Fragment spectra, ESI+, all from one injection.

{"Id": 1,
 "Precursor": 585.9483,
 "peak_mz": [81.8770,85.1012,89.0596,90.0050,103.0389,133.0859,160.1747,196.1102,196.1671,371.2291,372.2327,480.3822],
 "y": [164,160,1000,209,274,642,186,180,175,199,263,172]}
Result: Low-mass fragments fit 103.0389 C4H7O3+, 89.0596 C4H9O2+, 85.1012 C6H13+. No formula scored well. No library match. The spectrum may be mixed. Retention time: 5 s. Collision energy 35.

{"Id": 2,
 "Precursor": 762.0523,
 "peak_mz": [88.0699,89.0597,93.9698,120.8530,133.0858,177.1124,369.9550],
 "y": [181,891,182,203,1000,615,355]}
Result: Low-mass fragments fit 89.0597 C4H9O2+. No formula scored well. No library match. The spectrum may be mixed. Retention time: 6 s. Collision energy 35.

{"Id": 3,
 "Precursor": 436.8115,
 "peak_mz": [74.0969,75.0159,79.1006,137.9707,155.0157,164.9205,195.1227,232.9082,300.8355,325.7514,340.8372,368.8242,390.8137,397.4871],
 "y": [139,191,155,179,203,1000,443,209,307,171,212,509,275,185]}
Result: Likely inorganic or metal-containing ion. Confidence 0.65. Retention time: 7 s. Collision energy 35.

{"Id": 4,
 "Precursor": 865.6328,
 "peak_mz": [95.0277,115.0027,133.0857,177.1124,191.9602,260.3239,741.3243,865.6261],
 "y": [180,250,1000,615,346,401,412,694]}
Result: Low-mass fragments fit 115.0027 C4H3O4+. No formula scored well. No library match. The spectrum may be mixed. Retention time: 12 s. Collision energy 35.

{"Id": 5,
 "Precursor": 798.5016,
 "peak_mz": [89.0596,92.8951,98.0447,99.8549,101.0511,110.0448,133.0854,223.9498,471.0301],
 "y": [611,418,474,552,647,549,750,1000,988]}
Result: Best ion formula, uncertain: C42H72NO13+. Much of the strong signal is not assigned to this ion. Retention time: 13 s. Collision energy 35.

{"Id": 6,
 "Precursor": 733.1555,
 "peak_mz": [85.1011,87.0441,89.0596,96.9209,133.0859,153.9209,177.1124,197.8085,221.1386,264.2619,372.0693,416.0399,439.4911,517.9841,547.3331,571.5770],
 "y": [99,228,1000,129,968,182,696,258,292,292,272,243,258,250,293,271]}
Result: Low-mass fragments fit 89.0596 C4H9O2+, 87.0441 C4H7O2+, 85.1011 C6H13+. No formula scored well. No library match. Retention time: 15 s. Collision energy 35.

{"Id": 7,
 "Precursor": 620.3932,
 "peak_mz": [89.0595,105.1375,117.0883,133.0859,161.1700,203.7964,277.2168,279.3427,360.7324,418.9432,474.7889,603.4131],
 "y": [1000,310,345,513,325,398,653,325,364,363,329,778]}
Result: Best ion formula, uncertain: C31H59NO9P+. Retention time: 16 s. Collision energy 35.

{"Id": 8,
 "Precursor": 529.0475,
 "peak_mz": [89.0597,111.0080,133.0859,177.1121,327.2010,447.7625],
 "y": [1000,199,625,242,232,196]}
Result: Low-mass fragments fit 111.0080 C5H3O3+, 89.0597 C4H9O2+. Candidate ion formulas, none certain: C20H17O17+ (score 0.40, explains 75%); C21H21O12S2+ (score 0.13, explains 75%). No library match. Retention time: 16 s. Collision energy 35.

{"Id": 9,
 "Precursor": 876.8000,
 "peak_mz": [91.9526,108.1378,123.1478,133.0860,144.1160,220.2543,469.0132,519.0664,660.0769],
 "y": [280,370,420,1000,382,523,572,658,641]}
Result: Best ion formula, uncertain: C55H106NO6+. This scan alone may not settle the call. Retention time: 20 s. Collision energy 35.

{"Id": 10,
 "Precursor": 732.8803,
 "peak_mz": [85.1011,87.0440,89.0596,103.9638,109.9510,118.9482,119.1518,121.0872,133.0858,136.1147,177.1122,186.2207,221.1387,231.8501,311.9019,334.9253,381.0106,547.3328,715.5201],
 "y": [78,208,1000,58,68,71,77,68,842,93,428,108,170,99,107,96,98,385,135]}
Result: Low-mass fragments fit 89.0596 C4H9O2+, 87.0440 C4H7O2+, 85.1011 C6H13+. No formula scored well. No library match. Retention time: 21 s. Collision energy 35.

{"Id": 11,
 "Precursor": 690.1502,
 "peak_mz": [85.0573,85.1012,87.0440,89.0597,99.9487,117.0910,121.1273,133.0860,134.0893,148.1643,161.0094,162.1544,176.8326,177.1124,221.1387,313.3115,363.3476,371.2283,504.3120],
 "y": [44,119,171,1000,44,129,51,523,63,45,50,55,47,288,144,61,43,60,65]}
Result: Low-mass fragments fit 117.0910 C6H13O2+, 89.0597 C4H9O2+, 87.0440 C4H7O2+, 85.1012 C6H13+. No formula scored well. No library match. Retention time: 25 s. Collision energy 35.

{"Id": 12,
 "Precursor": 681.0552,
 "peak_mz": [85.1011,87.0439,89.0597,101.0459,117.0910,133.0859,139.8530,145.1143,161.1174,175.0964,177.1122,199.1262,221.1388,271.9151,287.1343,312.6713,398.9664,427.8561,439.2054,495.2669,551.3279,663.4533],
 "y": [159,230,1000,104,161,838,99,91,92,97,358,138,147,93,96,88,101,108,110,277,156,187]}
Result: Low-mass fragments fit 161.1174 C8H17O3+, 117.0910 C6H13O2+, 89.0597 C4H9O2+, 87.0439 C4H7O2+, 85.1011 C6H13+. No formula scored well. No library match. Retention time: 32 s. Collision energy 35.

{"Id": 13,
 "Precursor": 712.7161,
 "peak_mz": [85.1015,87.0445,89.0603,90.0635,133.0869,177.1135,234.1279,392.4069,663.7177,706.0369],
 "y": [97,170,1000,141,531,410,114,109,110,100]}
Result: Low-mass fragments fit 89.0603 C4H9O2+, 87.0445 C4H7O2+, 85.1015 C6H13+. No formula scored well. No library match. Retention time: 35 s. Collision energy 35.

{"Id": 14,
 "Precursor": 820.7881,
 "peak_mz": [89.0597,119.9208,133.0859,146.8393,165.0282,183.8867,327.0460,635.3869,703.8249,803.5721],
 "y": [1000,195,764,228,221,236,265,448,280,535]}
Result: Low-mass fragments fit 89.0597 C4H9O2+. No formula scored well. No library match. Retention time: 38 s. Collision energy 35.

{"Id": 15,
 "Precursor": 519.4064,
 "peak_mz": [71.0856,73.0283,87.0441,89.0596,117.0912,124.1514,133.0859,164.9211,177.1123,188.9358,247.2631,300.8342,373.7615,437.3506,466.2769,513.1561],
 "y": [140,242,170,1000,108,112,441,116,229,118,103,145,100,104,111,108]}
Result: Low-mass fragments fit 117.0912 C6H13O2+, 89.0596 C4H9O2+, 87.0441 C4H7O2+, 73.0283 C3H5O2+, 71.0856 C5H11+. No formula scored well. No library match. The spectrum may be mixed. Retention time: 62 s. Collision energy 35.

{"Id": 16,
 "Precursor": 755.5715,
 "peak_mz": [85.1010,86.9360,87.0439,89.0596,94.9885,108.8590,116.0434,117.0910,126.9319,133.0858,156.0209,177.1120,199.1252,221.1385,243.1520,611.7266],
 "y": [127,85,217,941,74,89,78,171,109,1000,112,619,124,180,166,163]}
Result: Low-mass fragments fit 117.0910 C6H13O2+, 89.0596 C4H9O2+, 87.0439 C4H7O2+, 85.1010 C6H13+. No formula scored well. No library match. Retention time: 64 s. Collision energy 35.

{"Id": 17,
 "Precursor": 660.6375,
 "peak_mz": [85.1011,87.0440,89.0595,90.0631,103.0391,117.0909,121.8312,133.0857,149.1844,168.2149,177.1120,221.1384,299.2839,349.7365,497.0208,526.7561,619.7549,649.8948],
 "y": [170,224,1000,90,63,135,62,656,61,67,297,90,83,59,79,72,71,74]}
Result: Low-mass fragments fit 117.0909 C6H13O2+, 103.0391 C4H7O3+, 89.0595 C4H9O2+, 87.0440 C4H7O2+, 85.1011 C6H13+. No formula scored well. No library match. Retention time: 64 s. Collision energy 35.

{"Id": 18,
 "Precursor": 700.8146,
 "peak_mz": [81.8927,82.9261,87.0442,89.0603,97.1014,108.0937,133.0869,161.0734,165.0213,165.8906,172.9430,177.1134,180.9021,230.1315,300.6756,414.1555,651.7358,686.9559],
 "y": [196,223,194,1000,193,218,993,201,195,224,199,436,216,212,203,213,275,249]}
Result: Low-mass fragments fit 97.1014 C7H13+, 89.0603 C4H9O2+, 87.0442 C4H7O2+. No formula scored well. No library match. Retention time: 66 s. Collision energy 35.

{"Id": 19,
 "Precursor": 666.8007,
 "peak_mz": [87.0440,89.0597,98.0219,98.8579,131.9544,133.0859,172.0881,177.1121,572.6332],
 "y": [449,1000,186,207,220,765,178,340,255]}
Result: Low-mass fragments fit 89.0597 C4H9O2+, 87.0440 C4H7O2+. No formula scored well. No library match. Retention time: 69 s. Collision energy 35.

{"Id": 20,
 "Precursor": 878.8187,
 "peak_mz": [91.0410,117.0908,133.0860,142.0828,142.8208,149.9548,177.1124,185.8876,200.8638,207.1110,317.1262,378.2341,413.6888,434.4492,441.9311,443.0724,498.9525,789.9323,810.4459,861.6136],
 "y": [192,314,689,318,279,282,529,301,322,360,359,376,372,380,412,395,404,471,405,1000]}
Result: Best ion formula, uncertain: C55H108NO6+. Retention time: 69 s. Collision energy 35.

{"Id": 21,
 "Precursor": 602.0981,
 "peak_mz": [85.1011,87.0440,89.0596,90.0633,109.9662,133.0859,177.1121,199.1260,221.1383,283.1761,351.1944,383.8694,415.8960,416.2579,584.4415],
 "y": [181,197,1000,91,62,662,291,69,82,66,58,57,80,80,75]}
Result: Low-mass fragments fit 89.0596 C4H9O2+, 87.0440 C4H7O2+, 85.1011 C6H13+. No formula scored well. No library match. Retention time: 70 s. Collision energy 35.

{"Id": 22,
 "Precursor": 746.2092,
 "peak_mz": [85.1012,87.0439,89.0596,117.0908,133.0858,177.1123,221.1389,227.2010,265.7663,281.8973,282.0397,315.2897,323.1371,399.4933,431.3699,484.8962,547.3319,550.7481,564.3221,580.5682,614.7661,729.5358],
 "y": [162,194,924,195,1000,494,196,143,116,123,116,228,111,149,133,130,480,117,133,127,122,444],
 "label": ["C6H13+","C4H7O2+","C4H9O2+","C6H13O2+","","C8H17O4+","C10H21O5+","","","","C15H8NO5+","","C16H21NO6+•","","","","","","","","",""]}
Result: Best ion formula, uncertain: C38H36NO15+. Confidence 0.77. Retention time: 70 s. Collision energy 35.

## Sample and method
Organism: Homo sapiens
Acquired on: Obitrap ID-X Tribrid
Study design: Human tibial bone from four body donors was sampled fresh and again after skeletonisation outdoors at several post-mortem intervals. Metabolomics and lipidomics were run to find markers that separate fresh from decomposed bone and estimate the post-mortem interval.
Material: tibial bone
Decomposition stage: Fresh
Time: 2-10 days (fresh, pre-placement)
Clinical group: deceased body donor
Method: reversed-phase C18, positive ESI, lipidomics
Title: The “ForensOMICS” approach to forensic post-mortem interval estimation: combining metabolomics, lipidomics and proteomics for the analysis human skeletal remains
